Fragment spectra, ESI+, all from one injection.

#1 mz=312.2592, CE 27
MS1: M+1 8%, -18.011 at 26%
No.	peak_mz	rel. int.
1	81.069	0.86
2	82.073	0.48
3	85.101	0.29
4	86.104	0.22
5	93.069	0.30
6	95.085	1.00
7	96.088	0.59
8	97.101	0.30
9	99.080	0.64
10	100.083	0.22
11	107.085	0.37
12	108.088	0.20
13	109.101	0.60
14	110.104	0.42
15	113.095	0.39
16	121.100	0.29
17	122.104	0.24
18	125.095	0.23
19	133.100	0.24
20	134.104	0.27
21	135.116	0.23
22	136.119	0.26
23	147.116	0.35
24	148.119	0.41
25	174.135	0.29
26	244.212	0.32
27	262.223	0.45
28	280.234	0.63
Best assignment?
Tentative composition C19H35O3+. What was isolated is the M+1 isotope of that ion. (p = 0.86). Retention time: 128 s.

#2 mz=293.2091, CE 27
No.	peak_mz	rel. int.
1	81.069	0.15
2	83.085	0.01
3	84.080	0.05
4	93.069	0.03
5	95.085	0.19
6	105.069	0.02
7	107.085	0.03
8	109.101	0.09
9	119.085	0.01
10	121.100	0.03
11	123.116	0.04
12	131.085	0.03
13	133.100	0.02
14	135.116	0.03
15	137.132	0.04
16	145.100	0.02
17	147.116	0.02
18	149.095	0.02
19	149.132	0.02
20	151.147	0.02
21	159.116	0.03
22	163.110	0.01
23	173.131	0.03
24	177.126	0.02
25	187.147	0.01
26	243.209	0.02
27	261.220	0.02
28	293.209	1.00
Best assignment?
By mass alone: 173.131 C13H17+, 159.116 C12H15+, 151.147 C11H19+, 149.132 C11H17+, 147.116 C11H15+, 145.100 C11H13+, 137.132 C10H17+, 135.116 C10H15+, 133.100 C10H13+, 131.085 C10H11+, 123.116 C9H15+, 121.100 C9H13+, 119.085 C9H11+, 109.101 C8H13+, 107.085 C8H11+, 105.069 C8H9+, 95.085 C7H11+, 93.069 C7H9+, 84.080 C5H10N+, 83.085 C6H11+, 81.069 C6H9+. Often a marker: 84.080 (lysine or pipecolate immonium); isomers are possible. The spectrum may be mixed. Retention time: 130 s.

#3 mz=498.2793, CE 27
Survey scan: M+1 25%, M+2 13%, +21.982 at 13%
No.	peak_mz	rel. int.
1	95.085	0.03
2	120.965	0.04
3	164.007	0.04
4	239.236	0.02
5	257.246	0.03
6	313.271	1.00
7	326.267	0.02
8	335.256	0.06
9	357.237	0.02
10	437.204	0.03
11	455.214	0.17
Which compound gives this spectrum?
The ion is C22H45NO9P+. Likely class: Glycerophospholipids. This scan alone may not settle the call. (p = 0.92). Retention time: 130 s.
Peaks:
335.256 C21H35O3+
313.271 C19H37O3+

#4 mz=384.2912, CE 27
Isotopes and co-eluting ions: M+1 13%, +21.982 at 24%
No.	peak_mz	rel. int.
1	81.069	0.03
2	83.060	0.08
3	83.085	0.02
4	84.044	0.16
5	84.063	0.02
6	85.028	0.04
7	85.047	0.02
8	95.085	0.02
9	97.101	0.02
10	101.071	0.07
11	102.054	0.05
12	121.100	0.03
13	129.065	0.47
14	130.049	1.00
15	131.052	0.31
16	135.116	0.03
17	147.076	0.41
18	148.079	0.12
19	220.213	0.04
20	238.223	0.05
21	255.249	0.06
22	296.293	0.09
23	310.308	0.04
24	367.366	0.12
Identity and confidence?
By mass alone: 130.049 C5H8NO3+, 101.071 C4H9N2O+, 84.044 C4H6NO+, 83.060 C4H7N2+. Often a marker: 84.044 (glutamate or glutamine fragment); isomers are possible. Retention time: 130 s.

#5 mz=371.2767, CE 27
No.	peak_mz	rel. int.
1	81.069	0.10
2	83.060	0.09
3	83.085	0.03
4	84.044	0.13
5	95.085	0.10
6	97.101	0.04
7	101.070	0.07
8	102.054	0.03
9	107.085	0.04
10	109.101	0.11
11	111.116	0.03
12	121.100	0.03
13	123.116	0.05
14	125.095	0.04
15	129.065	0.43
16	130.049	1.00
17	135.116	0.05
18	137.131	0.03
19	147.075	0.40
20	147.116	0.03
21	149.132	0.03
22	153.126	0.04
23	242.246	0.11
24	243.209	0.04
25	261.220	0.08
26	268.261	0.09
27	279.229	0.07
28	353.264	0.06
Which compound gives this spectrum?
The ion is C21H39O5+. This scan alone may not settle the call. Some main peaks are unassigned, so the spectrum may be mixed. The spectrum may be mixed. Retention time: 130 s.

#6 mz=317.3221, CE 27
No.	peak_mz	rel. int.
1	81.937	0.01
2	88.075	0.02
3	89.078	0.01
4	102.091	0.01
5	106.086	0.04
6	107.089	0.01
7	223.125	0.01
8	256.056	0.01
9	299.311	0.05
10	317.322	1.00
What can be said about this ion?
The ion is C19H42NO2+. What was isolated is the M+1 isotope of that ion. The spectrum may be mixed. Retention time: 132 s.

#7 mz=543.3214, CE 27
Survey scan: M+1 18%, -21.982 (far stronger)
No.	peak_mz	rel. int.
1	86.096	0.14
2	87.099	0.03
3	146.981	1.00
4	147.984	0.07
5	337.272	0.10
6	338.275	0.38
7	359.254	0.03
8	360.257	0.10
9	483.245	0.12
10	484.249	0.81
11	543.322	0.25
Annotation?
Probably LPC 18:2, C26H50NO7P, as [M+Na]+. What was isolated is the M+1 isotope of that ion. (p = 0.81). Retention time: 133 s.

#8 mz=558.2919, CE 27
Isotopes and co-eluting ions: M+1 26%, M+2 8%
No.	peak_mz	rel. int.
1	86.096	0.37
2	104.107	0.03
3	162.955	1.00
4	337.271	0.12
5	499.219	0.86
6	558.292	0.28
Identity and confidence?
Likely formula C26H50NO7P ([M+K]+, ion C26H50KNO7P+). (p = 0.75). Retention time: 133 s.
Peaks:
558.292 precursor
499.219 C23H41KO7P+ (loss of C3H9N)
337.271 C21H37O3+
162.955 C2H5KO4P+
86.096 C5H12N+

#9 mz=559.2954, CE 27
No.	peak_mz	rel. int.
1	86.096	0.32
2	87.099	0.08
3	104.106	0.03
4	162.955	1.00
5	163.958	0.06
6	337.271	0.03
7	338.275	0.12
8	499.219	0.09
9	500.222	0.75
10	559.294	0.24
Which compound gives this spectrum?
A weak lead: LPC 18:2 or its isomer PC O-18:2, C26H50NO7P, [M+K]+. What was isolated is the M+1 isotope of that ion. (p = 0.64). Retention time: 133 s.

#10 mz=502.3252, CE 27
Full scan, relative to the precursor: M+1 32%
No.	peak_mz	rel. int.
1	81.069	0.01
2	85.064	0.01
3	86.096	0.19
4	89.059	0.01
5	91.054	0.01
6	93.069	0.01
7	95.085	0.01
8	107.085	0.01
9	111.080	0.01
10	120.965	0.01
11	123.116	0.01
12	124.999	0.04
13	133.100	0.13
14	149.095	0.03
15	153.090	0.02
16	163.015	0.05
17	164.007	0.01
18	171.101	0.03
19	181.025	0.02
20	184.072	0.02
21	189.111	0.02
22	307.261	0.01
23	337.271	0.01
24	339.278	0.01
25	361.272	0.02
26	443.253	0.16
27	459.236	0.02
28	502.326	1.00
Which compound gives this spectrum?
A weak lead: LPC 18:2, C26H50NO7P, [M+H-H2O]+. (p = 0.69). Retention time: 135 s.
Peaks:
502.326 precursor
443.253 C23H40O6P+ (loss of C3H9N)
361.272 C23H37O3+
184.072 C5H15NO4P+
181.025 C5H10O5P+
171.101 C9H15O3+
163.015 C5H8O4P+
153.090 C9H13O2+
149.095 C10H13O+
133.100 C10H13+
124.999 C2H6O4P+
111.080 C7H11O+
95.085 C7H11+
86.096 C5H12N+
81.069 C6H9+

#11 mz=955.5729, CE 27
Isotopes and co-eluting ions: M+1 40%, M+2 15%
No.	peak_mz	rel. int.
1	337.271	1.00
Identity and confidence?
Tentative composition C46H89N2O14P2+. Likely class: Glycerophospholipids. (p = 0.66). Retention time: 136 s.
Peaks:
337.271 C21H37O3+

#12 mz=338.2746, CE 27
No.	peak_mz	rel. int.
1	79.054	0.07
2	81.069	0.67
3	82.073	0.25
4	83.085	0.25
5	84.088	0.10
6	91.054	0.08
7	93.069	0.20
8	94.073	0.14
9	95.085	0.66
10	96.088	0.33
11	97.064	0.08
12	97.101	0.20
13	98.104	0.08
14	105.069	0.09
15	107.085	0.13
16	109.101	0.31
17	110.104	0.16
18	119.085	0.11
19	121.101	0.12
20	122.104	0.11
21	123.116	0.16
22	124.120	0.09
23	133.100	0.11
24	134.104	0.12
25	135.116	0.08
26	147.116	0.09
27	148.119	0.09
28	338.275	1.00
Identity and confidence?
A weak lead: MG 18:2, C21H38O4, [M+H-H2O]+. What was isolated is the M+1 isotope of that ion. (p = 0.63). Retention time: 136 s.

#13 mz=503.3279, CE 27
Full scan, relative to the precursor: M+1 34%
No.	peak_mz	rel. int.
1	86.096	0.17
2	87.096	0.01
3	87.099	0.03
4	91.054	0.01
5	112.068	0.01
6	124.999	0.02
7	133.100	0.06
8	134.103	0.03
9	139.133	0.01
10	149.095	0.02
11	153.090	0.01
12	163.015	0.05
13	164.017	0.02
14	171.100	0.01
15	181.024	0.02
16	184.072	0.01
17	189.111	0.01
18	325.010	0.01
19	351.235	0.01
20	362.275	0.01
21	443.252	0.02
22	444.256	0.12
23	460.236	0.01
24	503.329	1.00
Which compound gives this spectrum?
By mass alone: 133.100 C10H13+, 86.096 C5H12N+. Retention time: 137 s.

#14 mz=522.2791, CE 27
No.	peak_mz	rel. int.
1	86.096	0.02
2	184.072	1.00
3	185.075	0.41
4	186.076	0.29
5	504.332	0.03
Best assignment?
Probably LPS 18:2, C24H44NO9P, as [M+H]+. This scan alone may not settle the call. (p = 0.78) The spectrum may be mixed. Retention time: 137 s.
Peaks:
184.072 C5H15NO4P+

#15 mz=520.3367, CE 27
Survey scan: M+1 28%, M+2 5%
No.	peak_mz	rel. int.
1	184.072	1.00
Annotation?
Probably LPC 18:2, C26H50NO7P, as [M+H]+. (p = 0.79). Retention time: 138 s.
Peaks:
184.072 C5H15NO4P+

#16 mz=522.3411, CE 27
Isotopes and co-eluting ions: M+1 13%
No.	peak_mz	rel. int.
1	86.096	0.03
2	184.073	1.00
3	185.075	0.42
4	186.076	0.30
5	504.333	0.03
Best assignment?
A weak lead: LPC 18:2, C26H50NO7P, [M+H]+. What was isolated is the M+2 isotope of that ion. (p = 0.58). Retention time: 138 s.

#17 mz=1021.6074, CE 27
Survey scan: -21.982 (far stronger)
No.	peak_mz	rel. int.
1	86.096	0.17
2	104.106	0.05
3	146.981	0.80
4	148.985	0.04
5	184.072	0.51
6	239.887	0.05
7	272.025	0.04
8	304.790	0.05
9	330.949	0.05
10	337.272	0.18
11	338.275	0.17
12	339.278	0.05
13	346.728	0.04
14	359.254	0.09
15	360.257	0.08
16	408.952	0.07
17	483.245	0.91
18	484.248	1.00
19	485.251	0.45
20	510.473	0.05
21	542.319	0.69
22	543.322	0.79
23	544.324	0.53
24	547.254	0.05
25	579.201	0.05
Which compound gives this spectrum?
By mass alone: 104.106 C5H14NO+, 86.096 C5H12N+. Retention time: 139 s.

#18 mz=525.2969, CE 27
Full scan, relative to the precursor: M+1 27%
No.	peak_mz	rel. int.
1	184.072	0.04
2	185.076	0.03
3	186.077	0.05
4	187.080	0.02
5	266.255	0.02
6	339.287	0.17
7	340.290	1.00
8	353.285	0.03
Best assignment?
Tentative composition C26H47NaO7P+. Another ion of the same compound would help confirm this. Retention time: 140 s.

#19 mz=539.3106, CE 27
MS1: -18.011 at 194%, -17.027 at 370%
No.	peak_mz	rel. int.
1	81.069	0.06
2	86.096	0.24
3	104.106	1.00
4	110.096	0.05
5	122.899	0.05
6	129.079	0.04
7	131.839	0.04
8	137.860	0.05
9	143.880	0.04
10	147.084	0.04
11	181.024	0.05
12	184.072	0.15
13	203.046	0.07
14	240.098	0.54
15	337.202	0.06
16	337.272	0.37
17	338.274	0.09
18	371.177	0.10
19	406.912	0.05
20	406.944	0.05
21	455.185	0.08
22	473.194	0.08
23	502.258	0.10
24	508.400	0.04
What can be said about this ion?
Tentative composition C24H48N2O9P+. Another ion of the same compound would help confirm this. (p = 0.80). Retention time: 140 s.
Peaks:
337.272 C21H37O3+
240.098 C8H19NO5P+
184.072 C5H15NO4P+
110.096 C7H12N+
104.106 C5H14NO+
86.096 C5H12N+
81.069 C6H9+

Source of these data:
Species: Helicoverpa armigera
Acquired on: Thermo Fusion Tribrid Orbitrap
Study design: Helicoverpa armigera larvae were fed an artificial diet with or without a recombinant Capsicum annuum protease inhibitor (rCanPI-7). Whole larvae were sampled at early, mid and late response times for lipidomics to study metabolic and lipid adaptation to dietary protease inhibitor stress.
Time: mid response (12-24 h)
Method: positive mode
Medium: artificial diet
Material: whole larvae
Treatment: artificial diet (control)
Project: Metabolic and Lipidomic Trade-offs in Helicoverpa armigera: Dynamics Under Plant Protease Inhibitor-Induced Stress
